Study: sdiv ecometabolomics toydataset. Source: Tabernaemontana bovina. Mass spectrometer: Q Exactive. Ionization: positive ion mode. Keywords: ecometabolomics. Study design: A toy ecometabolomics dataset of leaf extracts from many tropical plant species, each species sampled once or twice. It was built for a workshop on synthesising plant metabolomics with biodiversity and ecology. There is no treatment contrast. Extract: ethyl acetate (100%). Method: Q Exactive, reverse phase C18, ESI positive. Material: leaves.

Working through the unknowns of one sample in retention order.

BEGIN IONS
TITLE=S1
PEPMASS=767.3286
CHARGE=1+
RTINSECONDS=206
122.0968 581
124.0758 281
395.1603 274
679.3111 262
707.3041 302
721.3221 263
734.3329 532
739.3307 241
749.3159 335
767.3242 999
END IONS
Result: Losses from the precursor: CH2O2 to 721.3221. Fragments with one fitting formula: 122.0968 C8H12N+.

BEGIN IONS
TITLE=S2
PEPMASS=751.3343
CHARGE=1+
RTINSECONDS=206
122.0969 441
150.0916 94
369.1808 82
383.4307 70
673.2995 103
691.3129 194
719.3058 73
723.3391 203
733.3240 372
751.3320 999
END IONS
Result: Losses from the precursor: H2O to 733.3240, CO to 723.3391, C2H4O2 to 691.3129. Fragments with one fitting formula: 122.0969 C8H12N+. Ranked ion formulas (unconfirmed): C42H47N4O9+ 0.21; C33H57N2O13P2+ 0.20.

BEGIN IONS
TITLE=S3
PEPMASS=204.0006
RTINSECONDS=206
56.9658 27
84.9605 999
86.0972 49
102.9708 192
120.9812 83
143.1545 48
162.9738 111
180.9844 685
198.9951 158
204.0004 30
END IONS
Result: Likely inorganic or metal-containing ion. (p = 0.80)

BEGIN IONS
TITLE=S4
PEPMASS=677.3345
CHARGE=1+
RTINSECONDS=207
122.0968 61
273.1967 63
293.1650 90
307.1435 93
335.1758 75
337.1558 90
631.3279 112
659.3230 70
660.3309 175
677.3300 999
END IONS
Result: Losses from the precursor: H2O to 659.3230. Ranked ion formulas (unconfirmed): C37H46FN4O7+ 0.82; C40H45N4O6+ 0.15. The first would be C37H45FN4O7 as [M+H]+. Assuming C37H46FN4O7+: fragment formulas: 659.3230 C37H44FN4O6+, 293.1650 C19H21N2O+, 122.0968 C8H12N+.

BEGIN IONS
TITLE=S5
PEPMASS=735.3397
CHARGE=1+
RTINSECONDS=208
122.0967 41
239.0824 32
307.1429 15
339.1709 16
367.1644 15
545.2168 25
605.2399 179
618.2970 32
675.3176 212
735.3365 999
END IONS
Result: Losses from the precursor: C2H4O2 to 675.3176. Fragments with one fitting formula: 122.0967 C8H12N+.

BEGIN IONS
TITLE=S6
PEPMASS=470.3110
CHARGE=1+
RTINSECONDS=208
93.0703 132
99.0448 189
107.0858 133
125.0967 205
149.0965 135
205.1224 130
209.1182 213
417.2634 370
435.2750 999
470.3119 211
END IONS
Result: C25H44NO7+; most likely C25H40O7 as [M+NH4]+. No structure assigned. (p = 0.88).
Annotated peaks: 93.0703: C7H9+ | 99.0448: C5H7O2+ | 107.0858: C8H11+ | 125.0967: C8H13O+ | 149.0965: C10H13O+ | 205.1224: C13H17O2+ | 209.1182: C12H17O3+ | 417.2634: C25H37O5+ (loss of 2 H2O + NH3) | 435.2750: C25H39O6+ (loss of H2O + NH3) | 470.3119: precursor

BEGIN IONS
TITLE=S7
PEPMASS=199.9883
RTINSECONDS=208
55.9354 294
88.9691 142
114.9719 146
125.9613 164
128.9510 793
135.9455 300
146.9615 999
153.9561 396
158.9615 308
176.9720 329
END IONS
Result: Likely inorganic or metal-containing ion. (p = 0.80)

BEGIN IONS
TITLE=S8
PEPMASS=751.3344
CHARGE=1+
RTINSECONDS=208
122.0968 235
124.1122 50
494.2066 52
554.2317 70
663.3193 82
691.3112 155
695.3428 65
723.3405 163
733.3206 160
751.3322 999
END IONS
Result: Losses from the precursor: CO to 723.3405. Fragments with one fitting formula: 124.1122 C8H14N+, 122.0968 C8H12N+.

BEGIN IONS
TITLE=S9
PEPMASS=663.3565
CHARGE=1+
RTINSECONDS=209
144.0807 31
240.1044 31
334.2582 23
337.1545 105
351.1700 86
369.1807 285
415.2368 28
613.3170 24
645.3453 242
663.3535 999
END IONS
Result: Best ion formula, uncertain: C40H47N4O5+. (p = 0.61).
Annotated peaks: 144.0807: C10H10N+ | 337.1545: C20H21N2O3+ | 351.1700: C21H23N2O3+ | 369.1807: C21H25N2O4+ | 613.3170: C39H41N4O3+ (loss of CH6O2) | 645.3453: C40H45N4O4+ (loss of H2O) | 663.3535: precursor

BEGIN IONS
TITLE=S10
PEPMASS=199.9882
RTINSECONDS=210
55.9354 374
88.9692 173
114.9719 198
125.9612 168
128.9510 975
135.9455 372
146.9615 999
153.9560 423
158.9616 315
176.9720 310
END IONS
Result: Likely inorganic or metal-containing ion. (p = 0.80)

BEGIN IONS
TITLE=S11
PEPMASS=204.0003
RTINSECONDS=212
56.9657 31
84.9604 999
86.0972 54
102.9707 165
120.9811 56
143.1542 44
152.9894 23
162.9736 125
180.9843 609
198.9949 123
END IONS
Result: Likely inorganic or metal-containing ion. (p = 0.80)

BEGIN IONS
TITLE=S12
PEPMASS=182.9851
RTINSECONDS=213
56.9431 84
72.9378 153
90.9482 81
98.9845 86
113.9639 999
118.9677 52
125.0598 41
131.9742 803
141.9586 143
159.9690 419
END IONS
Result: Likely inorganic or metal-containing ion. (p = 0.80)

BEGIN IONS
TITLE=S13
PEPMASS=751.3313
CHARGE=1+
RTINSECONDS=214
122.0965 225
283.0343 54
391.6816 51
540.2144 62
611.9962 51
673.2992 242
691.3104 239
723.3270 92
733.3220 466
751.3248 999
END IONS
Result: Losses from the precursor: H2O to 733.3220, C2H4O2 to 691.3104. Fragments with one fitting formula: 122.0965 C8H12N+.

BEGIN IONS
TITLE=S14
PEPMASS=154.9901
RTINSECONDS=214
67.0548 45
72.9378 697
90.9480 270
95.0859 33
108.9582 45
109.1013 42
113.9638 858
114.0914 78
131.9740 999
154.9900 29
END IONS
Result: Likely inorganic or metal-containing ion. (p = 0.80)

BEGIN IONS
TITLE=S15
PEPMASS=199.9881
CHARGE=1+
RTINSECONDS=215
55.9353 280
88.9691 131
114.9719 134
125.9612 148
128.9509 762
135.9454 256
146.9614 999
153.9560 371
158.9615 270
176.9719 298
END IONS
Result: Likely inorganic or metal-containing ion. (p = 0.80)

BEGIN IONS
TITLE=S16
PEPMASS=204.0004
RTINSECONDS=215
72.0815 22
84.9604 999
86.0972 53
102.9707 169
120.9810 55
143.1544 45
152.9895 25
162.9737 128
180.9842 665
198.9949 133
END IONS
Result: Likely inorganic or metal-containing ion. (p = 0.80)

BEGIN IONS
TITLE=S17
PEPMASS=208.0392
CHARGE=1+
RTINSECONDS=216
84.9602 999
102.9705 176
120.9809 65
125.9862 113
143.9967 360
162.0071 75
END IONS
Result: Reads as calcium adduct ion (CaC7H10N3O2+). (p = 0.80)

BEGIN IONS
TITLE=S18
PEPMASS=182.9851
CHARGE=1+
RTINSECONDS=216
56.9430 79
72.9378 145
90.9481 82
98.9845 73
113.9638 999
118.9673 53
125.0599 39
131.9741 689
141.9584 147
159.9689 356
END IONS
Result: Likely inorganic or metal-containing ion. (p = 0.80)

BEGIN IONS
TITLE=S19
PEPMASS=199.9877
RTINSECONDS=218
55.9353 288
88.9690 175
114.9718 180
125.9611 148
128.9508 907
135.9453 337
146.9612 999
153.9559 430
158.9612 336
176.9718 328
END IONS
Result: Likely inorganic or metal-containing ion. (p = 0.80)

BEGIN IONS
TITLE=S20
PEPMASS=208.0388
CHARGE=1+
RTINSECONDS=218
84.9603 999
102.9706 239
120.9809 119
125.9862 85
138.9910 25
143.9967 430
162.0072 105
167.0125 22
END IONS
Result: Reads as calcium adduct ion (CaC7H10N3O2+). (p = 0.80)

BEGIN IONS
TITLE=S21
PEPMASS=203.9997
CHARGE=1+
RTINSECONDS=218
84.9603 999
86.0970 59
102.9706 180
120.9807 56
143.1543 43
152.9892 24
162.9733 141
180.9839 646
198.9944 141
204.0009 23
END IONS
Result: Likely inorganic or metal-containing ion. (p = 0.80)

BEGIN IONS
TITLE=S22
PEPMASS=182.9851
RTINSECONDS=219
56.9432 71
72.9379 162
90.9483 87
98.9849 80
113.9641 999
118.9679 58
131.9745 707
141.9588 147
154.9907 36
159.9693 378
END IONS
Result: Likely inorganic or metal-containing ion. (p = 0.80)

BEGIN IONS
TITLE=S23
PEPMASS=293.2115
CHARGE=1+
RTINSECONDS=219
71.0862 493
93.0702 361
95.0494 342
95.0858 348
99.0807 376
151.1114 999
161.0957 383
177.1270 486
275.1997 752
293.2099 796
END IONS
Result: Fragments with one fitting formula: 95.0858 C7H11+, 93.0702 C7H9+, 71.0862 C5H11+.

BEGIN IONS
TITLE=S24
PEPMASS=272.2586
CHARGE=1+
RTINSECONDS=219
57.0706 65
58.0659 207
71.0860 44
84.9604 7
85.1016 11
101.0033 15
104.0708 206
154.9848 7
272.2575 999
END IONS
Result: [M+H]+ of C16H33NO2; probably 2-(Dodecyldimethylammonio)acetate, CCCCCCCCCCCC[N+](C)(C)CC(=O)[O-] or a near isomer. Class: Carboxylic acids and derivatives. (p = 0.82).
Possible structures for C16H33NO2 [M+H]+ (probability): 82% 2-(Dodecyldimethylammonio)acetate, CCCCCCCCCCCC[N+](C)(C)CC(=O)[O-] | 18% something else
Annotated peaks: 57.0706: C4H9+ | 58.0659: C3H8N+ | 71.0860: C5H11+ | 85.1016: C6H13+ | 104.0708: C4H10NO2+ | 272.2575: precursor

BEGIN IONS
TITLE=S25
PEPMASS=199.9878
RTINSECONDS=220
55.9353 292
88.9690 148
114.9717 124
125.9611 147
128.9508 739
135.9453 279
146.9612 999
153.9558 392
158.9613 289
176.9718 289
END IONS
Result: Likely inorganic or metal-containing ion. (p = 0.80)

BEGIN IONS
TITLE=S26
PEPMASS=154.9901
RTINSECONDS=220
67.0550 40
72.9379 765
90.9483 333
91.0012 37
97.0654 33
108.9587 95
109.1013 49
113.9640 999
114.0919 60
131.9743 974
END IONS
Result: Likely inorganic or metal-containing ion. (p = 0.80)

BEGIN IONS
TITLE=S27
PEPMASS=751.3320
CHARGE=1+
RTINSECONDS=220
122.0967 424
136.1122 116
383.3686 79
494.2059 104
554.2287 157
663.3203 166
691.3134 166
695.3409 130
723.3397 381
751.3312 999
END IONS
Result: Losses from the precursor: CO to 723.3397, C2H4O2 to 691.3134. Fragments with one fitting formula: 136.1122 C9H14N+, 122.0967 C8H12N+.

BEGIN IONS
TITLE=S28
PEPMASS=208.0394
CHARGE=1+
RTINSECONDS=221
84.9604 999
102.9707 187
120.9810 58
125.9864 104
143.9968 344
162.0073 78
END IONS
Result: Reads as calcium adduct ion (CaC7H10N3O2+). (p = 0.80)

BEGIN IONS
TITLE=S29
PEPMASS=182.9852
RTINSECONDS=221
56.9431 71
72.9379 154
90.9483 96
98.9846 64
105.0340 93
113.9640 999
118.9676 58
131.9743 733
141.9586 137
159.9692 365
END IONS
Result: Likely inorganic or metal-containing ion. (p = 0.80)

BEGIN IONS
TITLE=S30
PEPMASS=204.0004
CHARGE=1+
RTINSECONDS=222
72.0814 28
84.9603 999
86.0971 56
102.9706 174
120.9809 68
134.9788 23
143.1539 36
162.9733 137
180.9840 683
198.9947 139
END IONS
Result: Likely inorganic or metal-containing ion. (p = 0.80)
